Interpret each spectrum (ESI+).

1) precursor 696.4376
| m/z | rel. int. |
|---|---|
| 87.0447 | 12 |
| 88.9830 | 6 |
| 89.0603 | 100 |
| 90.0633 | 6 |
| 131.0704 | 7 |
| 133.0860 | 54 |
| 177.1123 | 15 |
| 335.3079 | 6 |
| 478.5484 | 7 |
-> Likely HO-PEG15-OH, OCCOCCOCCOCCOCCOCCOCCOCCOCCOCCOCCOCCOCCOCCOCCO (C30H62O16, [M+NH4]+). Confidence 0.88. Observed at 3.2 min.
Peak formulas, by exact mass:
  177.1123 = C8H17O4+ from *CCOCCOCCOCCO
  133.0860 = C6H13O3+ from *CCOCCOCCO
  131.0704 = C6H11O3+
  89.0603 = C4H9O2+ from *CCOCCO
  87.0447 = C4H7O2+
Chance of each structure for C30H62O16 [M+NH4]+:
  HO-PEG15-OH, OCCOCCOCCOCCOCCOCCOCCOCCOCCOCCOCCOCCOCCOCCOCCO: 88%
  something else: 12%

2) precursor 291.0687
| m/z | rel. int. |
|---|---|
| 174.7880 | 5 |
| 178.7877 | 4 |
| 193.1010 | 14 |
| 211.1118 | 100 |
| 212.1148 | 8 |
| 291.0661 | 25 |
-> Precursor loses SO3 to 211.1118. Candidate ion formulas, none certain: C15H15O4S+ 0.79. The first would be C15H14O4S as [M+H]+. Under C15H15O4S+: fragments: 211.1118 C15H15O+, 193.1010 C15H13+. Observed at 4.0 min.

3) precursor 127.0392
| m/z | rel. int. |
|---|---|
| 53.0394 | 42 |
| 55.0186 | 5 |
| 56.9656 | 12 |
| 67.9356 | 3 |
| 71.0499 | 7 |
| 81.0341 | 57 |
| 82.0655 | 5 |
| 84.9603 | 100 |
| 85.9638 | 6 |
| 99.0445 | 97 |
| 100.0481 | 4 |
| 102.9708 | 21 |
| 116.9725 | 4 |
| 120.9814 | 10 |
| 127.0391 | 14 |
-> Ion formula C6H7O3+; adduct and structure open. Confidence 1.00. Observed at 4.4 min.
Peak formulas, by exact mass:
  127.0391 = C6H7O3+ precursor
  99.0445 = C5H7O2+ (loss of CO)
  81.0341 = C5H5O+ (loss of CH2O2)
  71.0499 = C4H7O+ (loss of C2O2)
  55.0186 = C3H3O+ (loss of C3H4O2)
  53.0394 = C4H5+ (loss of C2H2O3)

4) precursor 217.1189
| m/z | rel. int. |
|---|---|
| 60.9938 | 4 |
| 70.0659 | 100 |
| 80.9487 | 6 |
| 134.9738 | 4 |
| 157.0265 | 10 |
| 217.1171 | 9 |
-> [M+H]+ of C9H16N2O4; a weak lead is prolylthreonine, CC(O)C(NC(=O)C1CCCN1)C(=O)O or something close to it. This scan alone may not settle the call. Confidence 0.60. Observed at 4.6 min.
Peak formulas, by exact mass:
  217.1171 = C9H17N2O4+ precursor
  70.0659 = C4H8N+ (loss of C5H9NO4)
Chance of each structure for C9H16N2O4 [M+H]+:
  prolylthreonine, CC(O)C(NC(=O)C1CCCN1)C(=O)O: 60%
  something else: 40%

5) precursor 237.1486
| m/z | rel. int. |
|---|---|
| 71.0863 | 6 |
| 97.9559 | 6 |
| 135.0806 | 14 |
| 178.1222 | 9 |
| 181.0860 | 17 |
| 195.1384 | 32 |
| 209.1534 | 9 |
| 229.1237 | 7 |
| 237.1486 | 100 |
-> Ion formula C14H21O3+; adduct and structure open. This scan alone may not settle the call. Confidence 0.92. Observed at 4.7 min.
Peak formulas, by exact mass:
  237.1486 = C14H21O3+ precursor
  209.1534 = C13H21O2+ (loss of CO)
  195.1384 = C12H19O2+ (loss of C2H2O)
  181.0860 = C10H13O3+ (loss of C4H8)
  135.0806 = C9H11O+ (loss of C5H10O2)
  71.0863 = C5H11+ (loss of C9H10O3)

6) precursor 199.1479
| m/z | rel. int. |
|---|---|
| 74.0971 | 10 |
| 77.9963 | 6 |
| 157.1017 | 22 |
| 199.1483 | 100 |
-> Best ion formula, uncertain: C15H19+. Confidence 0.55. Observed at 4.9 min.
Peak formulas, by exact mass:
  199.1483 = C15H19+ precursor
  157.1017 = C12H13+ (loss of C3H6)

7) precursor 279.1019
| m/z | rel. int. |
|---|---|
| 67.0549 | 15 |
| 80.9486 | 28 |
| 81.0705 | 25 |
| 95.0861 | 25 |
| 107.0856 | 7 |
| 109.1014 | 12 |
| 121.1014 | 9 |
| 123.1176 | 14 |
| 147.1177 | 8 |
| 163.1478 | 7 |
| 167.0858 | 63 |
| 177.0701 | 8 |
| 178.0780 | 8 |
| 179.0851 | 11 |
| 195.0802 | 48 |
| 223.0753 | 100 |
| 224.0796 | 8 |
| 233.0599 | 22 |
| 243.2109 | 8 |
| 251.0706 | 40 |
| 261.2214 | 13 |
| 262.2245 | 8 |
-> Likely formula C18H14O3 ([M+H]+, ion C18H15O3+). Confidence 0.81. Observed at 6.3 min.
Peak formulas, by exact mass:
  251.0706 = C16H11O3+ (loss of C2H4)
  233.0599 = C16H9O2+ (loss of C2H6O)
  223.0753 = C15H11O2+ (loss of C3H4O)
  195.0802 = C14H11O+ (loss of C4H4O2)
  179.0851 = C14H11+ (loss of C4H4O3)
  177.0701 = C14H9+ (loss of C4H6O3)
  167.0858 = C13H11+ (loss of C5H4O3)
  81.0705 = C6H9+ (loss of C12H6O3)
  67.0549 = C5H7+
Chance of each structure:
  2-ethoxy-3-phenylnaphthalene-1,4-dione, CCOC1=C(c2ccccc2)C(=O)c2ccccc2C1=O as [M+H]+: 49%
  2-ethoxy-6-phenylnaphthalene-1,4-dione, CCOC1=CC(=O)c2cc(-c3ccccc3)ccc2C1=O as [M+H]+: 7%
  ethyl 2-[3-(2-hydroxyphenyl)prop-2-enoyl]benzoate, CCOC(=O)c1ccccc1C(=O)C=Cc1ccccc1O as [M+H-H2O]+: 4%
  CCOC1=C(c2ccccc2)C(=O)C(=O)c2ccccc21 as [M+H]+ (in silico): 3%
  something else: 37%

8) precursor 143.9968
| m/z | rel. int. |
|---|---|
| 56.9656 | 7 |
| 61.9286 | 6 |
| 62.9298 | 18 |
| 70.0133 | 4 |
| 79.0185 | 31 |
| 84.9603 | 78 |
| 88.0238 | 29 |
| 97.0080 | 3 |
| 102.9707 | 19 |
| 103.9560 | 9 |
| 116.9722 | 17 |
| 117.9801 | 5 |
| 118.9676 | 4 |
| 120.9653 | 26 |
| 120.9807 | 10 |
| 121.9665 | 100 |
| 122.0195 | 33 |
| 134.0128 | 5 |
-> Reads as inorganic or metal-containing ion. This scan alone may not settle the call. Confidence 0.78. Observed at 12.0 min.

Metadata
Source: Rattus norvegicus
Instrument: Q Exactive
Preparation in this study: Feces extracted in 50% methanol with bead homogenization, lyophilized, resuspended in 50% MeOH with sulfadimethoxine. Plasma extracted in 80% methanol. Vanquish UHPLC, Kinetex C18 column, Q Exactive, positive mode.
Treatment: prebiotic diet (GOS and polydextrose)
Material: blood plasma
Method: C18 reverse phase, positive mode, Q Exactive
Latitude and longitude as deposited: 42.06 N, 87.67 W
Time: time point 4
Sleep: sleep deprivation
Extract: methanol-water methanol-water (4:1)
Strain: Sprague Dawley
Study: ONR Primary - Stool and Plasma
Accession: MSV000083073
